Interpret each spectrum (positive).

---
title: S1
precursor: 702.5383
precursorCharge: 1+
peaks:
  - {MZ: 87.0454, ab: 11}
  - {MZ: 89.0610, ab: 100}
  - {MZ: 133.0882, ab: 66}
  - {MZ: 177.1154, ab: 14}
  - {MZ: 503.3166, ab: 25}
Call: Ion formula probably C35H76NO12+. It comes off at 12.1 min.

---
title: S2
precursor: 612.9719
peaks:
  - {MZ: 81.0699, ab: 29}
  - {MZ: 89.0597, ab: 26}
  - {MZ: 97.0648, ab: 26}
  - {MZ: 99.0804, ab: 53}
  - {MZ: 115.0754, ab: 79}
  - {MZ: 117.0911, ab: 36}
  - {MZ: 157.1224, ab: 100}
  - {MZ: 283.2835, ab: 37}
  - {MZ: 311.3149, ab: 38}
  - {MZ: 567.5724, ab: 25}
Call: Low-mass fragments fit 157.1224 C9H17O2+, 117.0911 C6H13O2+, 115.0754 C6H11O2+, 99.0804 C6H11O+, 97.0648 C6H9O+, 89.0597 C4H9O2+, 81.0699 C6H9+. Possible markers: 89.0597 (polyethylene glycol unit). It comes off at 12.1 min.

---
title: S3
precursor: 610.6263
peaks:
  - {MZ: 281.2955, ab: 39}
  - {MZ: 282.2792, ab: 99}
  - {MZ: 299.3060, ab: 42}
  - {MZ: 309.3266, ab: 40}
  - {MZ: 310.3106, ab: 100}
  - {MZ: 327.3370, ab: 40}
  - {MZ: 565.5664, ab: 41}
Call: Candidate ion formulas, none certain: C38H80N3O2+ 0.80. The first would be C38H79N3O2 as [M+H]+. Assuming C38H80N3O2+: main product ions: 565.5664 C36H73N2O2+, 327.3370 C20H43N2O+, 310.3106 C20H40NO+, 309.3266 C20H41N2+, 299.3060 C18H39N2O+, 282.2792 C18H36NO+, 281.2955 C18H37N2+. Losses from the precursor: C2H7N to 565.5664. It comes off at 12.1 min.

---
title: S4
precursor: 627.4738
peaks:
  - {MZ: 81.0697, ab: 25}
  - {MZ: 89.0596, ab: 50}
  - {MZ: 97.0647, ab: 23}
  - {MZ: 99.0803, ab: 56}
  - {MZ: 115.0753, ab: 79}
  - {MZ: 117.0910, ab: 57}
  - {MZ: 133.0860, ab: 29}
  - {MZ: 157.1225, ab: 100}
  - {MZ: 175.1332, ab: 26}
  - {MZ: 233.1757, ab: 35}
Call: Low-mass fragments fit 157.1225 C9H17O2+, 117.0910 C6H13O2+, 115.0753 C6H11O2+, 99.0803 C6H11O+, 97.0647 C6H9O+, 89.0596 C4H9O2+, 81.0697 C6H9+. Possible markers: 89.0596 (polyethylene glycol unit). It comes off at 12.1 min.

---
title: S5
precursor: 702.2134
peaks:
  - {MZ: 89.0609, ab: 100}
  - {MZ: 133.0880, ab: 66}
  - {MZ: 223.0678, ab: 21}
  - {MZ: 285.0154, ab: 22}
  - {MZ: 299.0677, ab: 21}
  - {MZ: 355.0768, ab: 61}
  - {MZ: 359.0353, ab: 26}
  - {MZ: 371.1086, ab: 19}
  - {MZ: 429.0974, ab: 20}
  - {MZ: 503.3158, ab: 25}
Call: Likely siloxane background ion. This scan alone may not settle the call. It comes off at 12.1 min.

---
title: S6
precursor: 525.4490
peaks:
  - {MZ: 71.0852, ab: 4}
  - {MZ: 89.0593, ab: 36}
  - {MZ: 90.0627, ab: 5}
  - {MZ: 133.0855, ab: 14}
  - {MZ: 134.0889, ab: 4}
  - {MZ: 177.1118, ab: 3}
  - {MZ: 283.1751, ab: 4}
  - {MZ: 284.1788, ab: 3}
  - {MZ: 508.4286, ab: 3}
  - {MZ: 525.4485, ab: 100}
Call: Low-mass fragments fit 89.0593 C4H9O2+, 71.0852 C5H11+. Possible markers: 89.0593 (polyethylene glycol unit). It comes off at 12.1 min.

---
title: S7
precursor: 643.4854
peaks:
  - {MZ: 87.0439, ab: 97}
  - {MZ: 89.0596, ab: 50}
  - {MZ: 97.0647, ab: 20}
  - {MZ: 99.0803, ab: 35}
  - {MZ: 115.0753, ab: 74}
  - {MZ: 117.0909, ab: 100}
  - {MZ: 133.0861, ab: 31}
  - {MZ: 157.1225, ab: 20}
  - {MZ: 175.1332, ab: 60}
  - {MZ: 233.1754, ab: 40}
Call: Low-mass fragments fit 157.1225 C9H17O2+, 117.0909 C6H13O2+, 115.0753 C6H11O2+, 99.0803 C6H11O+, 97.0647 C6H9O+, 89.0596 C4H9O2+, 87.0439 C4H7O2+. Possible markers: 89.0596 (polyethylene glycol unit). It comes off at 12.1 min.

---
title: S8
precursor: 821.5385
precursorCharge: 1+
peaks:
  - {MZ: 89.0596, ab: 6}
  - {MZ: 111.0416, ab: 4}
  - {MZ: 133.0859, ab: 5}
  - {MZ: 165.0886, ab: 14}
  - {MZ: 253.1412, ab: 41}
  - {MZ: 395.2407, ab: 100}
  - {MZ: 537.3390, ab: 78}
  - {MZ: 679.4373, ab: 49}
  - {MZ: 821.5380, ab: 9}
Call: Low-mass fragments fit 89.0596 C4H9O2+. It comes off at 12.1 min.

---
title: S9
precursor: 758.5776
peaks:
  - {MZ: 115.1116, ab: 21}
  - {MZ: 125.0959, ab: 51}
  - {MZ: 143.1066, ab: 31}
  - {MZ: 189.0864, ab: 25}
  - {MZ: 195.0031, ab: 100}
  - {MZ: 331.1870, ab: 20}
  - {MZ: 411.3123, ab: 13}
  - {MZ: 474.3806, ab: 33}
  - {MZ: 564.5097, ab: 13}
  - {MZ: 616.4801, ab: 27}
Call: Low-mass fragments fit 143.1066 C8H15O2+, 125.0959 C8H13O+, 115.1116 C7H15O+. It comes off at 12.1 min.

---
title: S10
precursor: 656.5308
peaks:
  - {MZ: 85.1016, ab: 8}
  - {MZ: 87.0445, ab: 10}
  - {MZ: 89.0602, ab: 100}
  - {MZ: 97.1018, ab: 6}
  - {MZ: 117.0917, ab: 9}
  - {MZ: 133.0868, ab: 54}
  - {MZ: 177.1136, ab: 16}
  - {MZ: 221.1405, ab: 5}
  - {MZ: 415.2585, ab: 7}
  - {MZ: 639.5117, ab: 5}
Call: Likely formula C34H70O10 ([M+NH4]+, ion C34H74NO10+). It comes off at 12.1 min.
Annotated peaks: 117.0917 = C6H13O2+; 97.1018 = C7H13+; 87.0445 = C4H7O2+; 85.1016 = C6H13+
Chance of each structure for C34H70O10 [M+NH4]+: CCCCCCCCCCCCCCCCOCCOCCOCCOCCOCCOCCOCCOCCOCCO, p=0.24; not listed, p=0.76

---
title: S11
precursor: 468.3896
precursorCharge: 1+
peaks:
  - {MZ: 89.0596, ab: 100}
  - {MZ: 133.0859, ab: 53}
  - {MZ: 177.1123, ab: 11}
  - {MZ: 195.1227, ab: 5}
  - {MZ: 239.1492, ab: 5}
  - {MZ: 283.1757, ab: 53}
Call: Likely formula C24H50O7 ([M+NH4]+, ion C24H54NO7+). Class: Organooxygen compounds. It comes off at 12.1 min.
Annotated peaks: 283.1757 = C12H27O7+; 239.1492 = C10H23O6+; 195.1227 = C8H19O5+
Chance of each structure for C24H50O7 [M+NH4]+: Hexaethylene glycol monododecyl ether, CCCCCCCCCCCCOCCOCCOCCOCCOCCOCCO, p=0.38; CCCCCCCCCCC(C)OCCOCCOCCOCCOCCOCCO (in silico), p=0.05; not listed, p=0.57

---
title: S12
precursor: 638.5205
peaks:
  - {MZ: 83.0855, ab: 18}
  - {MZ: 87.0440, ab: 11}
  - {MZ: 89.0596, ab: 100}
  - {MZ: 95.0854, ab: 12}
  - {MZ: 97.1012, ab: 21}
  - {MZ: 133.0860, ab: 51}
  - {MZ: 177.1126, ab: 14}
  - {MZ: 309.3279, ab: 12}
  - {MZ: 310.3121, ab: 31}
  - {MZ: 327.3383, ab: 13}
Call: [M+NH4]+ of C34H68O9; a weak lead is CCCCCCCCC=CCCCCCCCCOCCOCCOCCOCCOCCOCCOCCOCCO or something close to it. It comes off at 12.1 min.
Annotated peaks: 97.1012 = C7H13+; 95.0854 = C7H11+; 87.0440 = C4H7O2+; 83.0855 = C6H11+
Chance of each structure for C34H68O9 [M+NH4]+: CCCCCCCCC=CCCCCCCCCOCCOCCOCCOCCOCCOCCOCCOCCO, p=0.51; CCCCCCCCC=CCCCCCCCCC(O)COCCOCCOCCOCCOCCOCCOCCO, p=0.06; not listed, p=0.43

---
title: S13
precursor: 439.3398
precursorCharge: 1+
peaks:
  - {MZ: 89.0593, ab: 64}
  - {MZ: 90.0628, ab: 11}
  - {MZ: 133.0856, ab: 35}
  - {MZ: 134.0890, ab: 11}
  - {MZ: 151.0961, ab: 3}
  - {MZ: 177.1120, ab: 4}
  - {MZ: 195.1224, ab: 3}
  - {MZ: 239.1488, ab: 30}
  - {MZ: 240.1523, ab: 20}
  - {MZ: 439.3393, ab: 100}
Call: Ion formula probably C24H48NaO5+. It comes off at 12.1 min.
Annotated peaks: 439.3393 = C24H48NaO5+ precursor; 195.1224 = C8H19O5+; 151.0961 = C6H15O4+

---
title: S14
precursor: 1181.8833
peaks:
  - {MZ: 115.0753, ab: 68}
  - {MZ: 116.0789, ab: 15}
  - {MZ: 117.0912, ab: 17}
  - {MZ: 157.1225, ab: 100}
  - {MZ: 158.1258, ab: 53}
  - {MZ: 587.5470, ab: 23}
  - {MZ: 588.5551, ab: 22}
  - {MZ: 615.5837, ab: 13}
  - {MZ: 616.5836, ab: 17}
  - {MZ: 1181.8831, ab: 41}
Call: Low-mass fragments fit 157.1225 C9H17O2+, 117.0912 C6H13O2+, 115.0753 C6H11O2+. It comes off at 12.1 min.

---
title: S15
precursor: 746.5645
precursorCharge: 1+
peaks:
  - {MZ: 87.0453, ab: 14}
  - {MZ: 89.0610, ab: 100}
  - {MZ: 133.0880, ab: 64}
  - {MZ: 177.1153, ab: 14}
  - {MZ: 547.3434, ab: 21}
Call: Ion formula probably C37H80NO13+. It comes off at 12.0 min.

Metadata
Source: Burkholderia
Mass spectrometer: Orbitrap ID-X
Preparation in this study: Culture extracts made by butanol extraction, XAD resin adsorption or methanol pellet extraction; non-targeted LC-MS/MS on an Orbitrap ID-X.
Study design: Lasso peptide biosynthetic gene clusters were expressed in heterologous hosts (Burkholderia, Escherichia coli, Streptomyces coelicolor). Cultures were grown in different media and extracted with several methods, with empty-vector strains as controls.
Method: Orbitrap ID-X LC-MS/MS
Extract: XAD resin
Project: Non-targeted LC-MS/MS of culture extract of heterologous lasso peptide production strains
